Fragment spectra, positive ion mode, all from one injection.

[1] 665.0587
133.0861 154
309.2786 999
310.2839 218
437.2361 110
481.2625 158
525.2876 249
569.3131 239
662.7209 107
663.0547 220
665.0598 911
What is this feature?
Formula: undetermined. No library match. tR 8.0 min.

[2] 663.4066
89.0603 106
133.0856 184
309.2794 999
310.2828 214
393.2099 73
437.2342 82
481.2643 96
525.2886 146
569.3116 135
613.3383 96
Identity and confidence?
Ion formula probably C33H61NO10P+. The selected precursor is its M+1 isotope peak. Confidence 0.57. tR 8.1 min.

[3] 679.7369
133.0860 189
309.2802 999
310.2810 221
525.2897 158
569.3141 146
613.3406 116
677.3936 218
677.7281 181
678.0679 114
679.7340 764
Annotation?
Formula: undetermined. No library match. tR 8.1 min.

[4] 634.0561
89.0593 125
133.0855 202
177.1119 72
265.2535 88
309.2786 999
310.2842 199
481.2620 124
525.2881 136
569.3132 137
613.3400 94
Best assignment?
Low-mass fragments fit 89.0593 C4H9O2+. Formula: undetermined. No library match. tR 8.1 min.

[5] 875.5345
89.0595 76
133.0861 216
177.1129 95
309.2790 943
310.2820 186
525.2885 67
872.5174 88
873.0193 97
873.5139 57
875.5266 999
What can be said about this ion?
Low-mass fragments fit 89.0595 C4H9O2+. Formula: undetermined. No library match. tR 8.1 min.

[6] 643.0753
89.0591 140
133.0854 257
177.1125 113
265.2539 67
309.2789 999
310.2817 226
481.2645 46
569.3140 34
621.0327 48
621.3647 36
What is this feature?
Low-mass fragments fit 89.0591 C4H9O2+. Formula: undetermined. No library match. tR 8.1 min.

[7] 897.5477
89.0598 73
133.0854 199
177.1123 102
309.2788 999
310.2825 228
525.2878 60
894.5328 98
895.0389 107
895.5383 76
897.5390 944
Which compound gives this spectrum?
Low-mass fragments fit 89.0598 C4H9O2+. Formula: undetermined. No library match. tR 8.1 min.

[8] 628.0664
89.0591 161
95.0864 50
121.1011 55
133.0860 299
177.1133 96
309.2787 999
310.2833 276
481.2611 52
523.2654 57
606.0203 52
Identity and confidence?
Low-mass fragments fit 121.1011 C9H13+, 89.0591 C4H9O2+. Often a marker: 89.0591 (polyethylene glycol unit); isomers are possible. Formula: undetermined. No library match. tR 8.1 min.

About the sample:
Source given for the study: food metagenome
Mass spectrometer: maXis
Study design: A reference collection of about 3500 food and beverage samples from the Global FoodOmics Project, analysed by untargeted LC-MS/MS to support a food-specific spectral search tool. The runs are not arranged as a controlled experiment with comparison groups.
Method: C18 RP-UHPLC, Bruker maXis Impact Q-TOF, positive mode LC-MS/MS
Extract: ethanol
Material: food and beverage
Study: Global Foodomics dataset 3500
